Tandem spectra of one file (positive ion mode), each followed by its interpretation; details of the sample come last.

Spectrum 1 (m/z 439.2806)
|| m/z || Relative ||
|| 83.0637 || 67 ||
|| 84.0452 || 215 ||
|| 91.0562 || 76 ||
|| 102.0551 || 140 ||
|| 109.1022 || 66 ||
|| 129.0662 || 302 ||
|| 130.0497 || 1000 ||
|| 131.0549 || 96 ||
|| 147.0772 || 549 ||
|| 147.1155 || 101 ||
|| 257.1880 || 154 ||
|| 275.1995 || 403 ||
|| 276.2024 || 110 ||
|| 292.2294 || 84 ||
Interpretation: Small ions: 130.0497 C5H8NO3+, 129.0662 C5H9N2O2+, 102.0551 C4H8NO2+. No confident formula. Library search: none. It comes off at 263 s.

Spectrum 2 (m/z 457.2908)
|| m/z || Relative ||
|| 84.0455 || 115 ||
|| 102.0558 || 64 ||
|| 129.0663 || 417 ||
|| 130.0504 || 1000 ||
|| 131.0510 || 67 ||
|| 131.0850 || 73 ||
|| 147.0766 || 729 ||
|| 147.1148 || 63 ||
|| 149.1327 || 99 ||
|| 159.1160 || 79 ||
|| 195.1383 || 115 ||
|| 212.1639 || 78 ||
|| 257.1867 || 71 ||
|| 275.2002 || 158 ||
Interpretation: Tentative composition C23H41N2O7+. Estimated probability 0.53. It comes off at 263 s.
Peak assignments: m/z 102.0558 C4H8NO2+ | m/z 129.0663 C5H9N2O2+ | m/z 130.0504 C5H8NO3+ | m/z 131.0850 C10H11+ | m/z 147.0766 C5H11N2O3+ | m/z 149.1327 C11H17+ | m/z 159.1160 C12H15+ | m/z 195.1383 C12H19O2+ | m/z 212.1639 C12H22NO2+ | m/z 257.1867 C13H25N2O3+ | m/z 275.2002 C18H27O2+

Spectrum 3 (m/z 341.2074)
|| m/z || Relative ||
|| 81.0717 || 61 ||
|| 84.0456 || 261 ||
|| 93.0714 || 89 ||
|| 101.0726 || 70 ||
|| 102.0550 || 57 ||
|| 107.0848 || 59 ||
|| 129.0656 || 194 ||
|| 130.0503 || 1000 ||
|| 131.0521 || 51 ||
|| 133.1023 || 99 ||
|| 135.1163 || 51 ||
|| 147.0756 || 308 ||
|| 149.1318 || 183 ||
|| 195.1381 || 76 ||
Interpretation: Small ions: 135.1163 C10H15+, 130.0503 C5H8NO3+, 129.0656 C5H9N2O2+, 102.0550 C4H8NO2+. No confident formula. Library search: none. It comes off at 274 s.

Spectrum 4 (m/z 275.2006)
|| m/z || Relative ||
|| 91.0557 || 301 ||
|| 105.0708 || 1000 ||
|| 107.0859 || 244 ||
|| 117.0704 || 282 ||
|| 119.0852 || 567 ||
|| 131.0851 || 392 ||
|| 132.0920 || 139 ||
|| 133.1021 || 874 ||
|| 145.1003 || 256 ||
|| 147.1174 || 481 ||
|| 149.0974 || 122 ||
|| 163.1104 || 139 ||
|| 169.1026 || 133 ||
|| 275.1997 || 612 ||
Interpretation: Small ions: 147.1174 C11H15+, 131.0851 C10H11+, 119.0852 C9H11+, 117.0704 C9H9+, 107.0859 C8H11+. No confident formula. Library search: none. It comes off at 299 s.

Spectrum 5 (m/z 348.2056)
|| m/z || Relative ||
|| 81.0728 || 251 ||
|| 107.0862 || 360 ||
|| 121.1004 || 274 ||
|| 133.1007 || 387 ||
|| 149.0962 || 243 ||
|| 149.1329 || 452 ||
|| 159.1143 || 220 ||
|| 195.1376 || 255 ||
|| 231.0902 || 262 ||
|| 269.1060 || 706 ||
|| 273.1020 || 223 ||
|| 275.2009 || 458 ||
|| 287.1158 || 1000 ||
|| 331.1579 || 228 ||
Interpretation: Small ions: 149.1329 C11H17+, 149.0962 C10H13O+, 133.1007 C10H13+, 107.0862 C8H11+. No confident formula. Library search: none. It comes off at 299 s.

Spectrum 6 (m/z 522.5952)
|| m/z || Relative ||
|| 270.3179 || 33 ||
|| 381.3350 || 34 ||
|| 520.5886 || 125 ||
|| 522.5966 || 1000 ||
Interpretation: Tentative composition C36H76N+. A better scan would help confirm this. It comes off at 568 s.

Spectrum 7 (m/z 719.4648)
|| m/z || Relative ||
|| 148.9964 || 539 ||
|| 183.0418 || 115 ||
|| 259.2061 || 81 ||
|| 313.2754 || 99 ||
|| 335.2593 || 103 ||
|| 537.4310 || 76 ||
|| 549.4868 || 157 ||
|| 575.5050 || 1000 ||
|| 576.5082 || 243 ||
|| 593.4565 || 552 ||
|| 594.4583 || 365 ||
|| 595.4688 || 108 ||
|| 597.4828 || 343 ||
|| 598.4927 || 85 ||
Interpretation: Tentatively the lipid PA 36:4 (C39H69O8P, [M+Na]+). This ion alone may not settle the call. Estimated probability 0.67. It comes off at 602 s.
Peak assignments: m/z 259.2061 C18H27O+ | m/z 335.2593 C21H35O3+ | m/z 537.4310 C36H57O3+ | m/z 575.5050 C37H67O4+ | m/z 595.4688 C37H64NaO4+

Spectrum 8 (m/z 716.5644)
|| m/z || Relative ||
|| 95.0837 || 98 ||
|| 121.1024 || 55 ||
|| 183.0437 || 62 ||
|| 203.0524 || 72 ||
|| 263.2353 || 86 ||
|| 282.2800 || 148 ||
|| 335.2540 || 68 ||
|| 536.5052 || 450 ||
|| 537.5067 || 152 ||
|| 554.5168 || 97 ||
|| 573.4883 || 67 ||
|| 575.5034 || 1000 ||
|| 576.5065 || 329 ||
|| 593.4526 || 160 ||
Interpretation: C40H78NO9+; most likely C40H79NO10 as [M+H-H2O]+. No structure assigned. A better scan would help confirm this. Estimated probability 0.75. It comes off at 611 s.
Peak assignments: m/z 183.0437 C12H7O2+ | m/z 282.2800 C18H36NO+ | m/z 536.5052 C34H66NO3+ | m/z 554.5168 C34H68NO4+ | m/z 573.4883 C37H65O4+ | m/z 575.5034 C37H67O4+

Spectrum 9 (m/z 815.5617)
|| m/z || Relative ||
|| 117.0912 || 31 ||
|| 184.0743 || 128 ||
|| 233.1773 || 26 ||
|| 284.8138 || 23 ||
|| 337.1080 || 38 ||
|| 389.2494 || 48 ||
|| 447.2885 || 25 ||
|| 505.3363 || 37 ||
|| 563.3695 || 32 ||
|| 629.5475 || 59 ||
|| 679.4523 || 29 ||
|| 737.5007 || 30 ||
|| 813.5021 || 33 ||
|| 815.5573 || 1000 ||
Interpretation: Small ions: 117.0912 C6H13O2+. No confident formula. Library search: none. It comes off at 618 s.

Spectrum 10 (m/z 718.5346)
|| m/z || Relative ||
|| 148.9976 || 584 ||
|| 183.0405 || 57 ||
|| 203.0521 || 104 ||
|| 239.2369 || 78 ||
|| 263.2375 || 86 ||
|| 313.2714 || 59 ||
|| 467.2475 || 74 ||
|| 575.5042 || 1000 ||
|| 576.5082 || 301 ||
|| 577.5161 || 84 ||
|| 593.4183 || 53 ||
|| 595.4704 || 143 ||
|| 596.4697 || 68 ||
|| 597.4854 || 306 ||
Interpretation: [M+NH4]+ of C39H73O8P; a weak lead is 1-palmitoyl-2-linoleoyl-glycero-3-phosphoethanol, CCCCCC=CCC=CCCCCCCCC(=O)OC(COC(=O)CCCCCCCCCCCCCCC)COP(=O)(O)OCC or something close to it. Likely class: Glycerophospholipids. Estimated probability 0.69. It comes off at 628 s.
Chance of each structure for C39H73O8P [M+NH4]+: 1-palmitoyl-2-linoleoyl-glycero-3-phosphoethanol, CCCCCC=CCC=CCCCCCCCC(=O)OC(COC(=O)CCCCCCCCCCCCCCC)COP(=O)(O)OCC: 69% | CCCCCC=CCC=CCCCCCCCC(=O)OCC(COP(=O)(O)OCC)OC(=O)CCCCCCCCCCCCCCC: 8% | other: 23%
Peak assignments: m/z 239.2369 C16H31O+ | m/z 263.2375 C18H31O+ | m/z 575.5042 C37H67O4+ | m/z 593.4183 C31H62O8P+ | m/z 595.4704 C32H68O7P+ | m/z 596.4697 C38H62NO4+ | m/z 597.4854 C32H70O7P+

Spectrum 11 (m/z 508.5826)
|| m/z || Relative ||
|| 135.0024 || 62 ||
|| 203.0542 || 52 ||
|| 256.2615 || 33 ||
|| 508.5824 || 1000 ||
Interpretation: Likely inorganic or metal-containing ion. A better scan would help confirm this. Estimated probability 0.78. It comes off at 749 s.

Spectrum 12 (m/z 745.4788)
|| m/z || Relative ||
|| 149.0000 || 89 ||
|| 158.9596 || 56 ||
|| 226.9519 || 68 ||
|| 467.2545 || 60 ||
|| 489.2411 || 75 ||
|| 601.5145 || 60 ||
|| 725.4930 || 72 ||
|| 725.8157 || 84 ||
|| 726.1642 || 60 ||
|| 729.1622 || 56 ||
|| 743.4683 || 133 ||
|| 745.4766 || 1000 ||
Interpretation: Ion formula C41H71NaO8P+; adduct and structure open. A better scan would help confirm this. It comes off at 765 s.

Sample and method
Source given for the study: food metagenome
Instrument: maXis
Extract: ethanol
Setting: food
Material: cabbage
Food type: Cabbage_green_raw
Method: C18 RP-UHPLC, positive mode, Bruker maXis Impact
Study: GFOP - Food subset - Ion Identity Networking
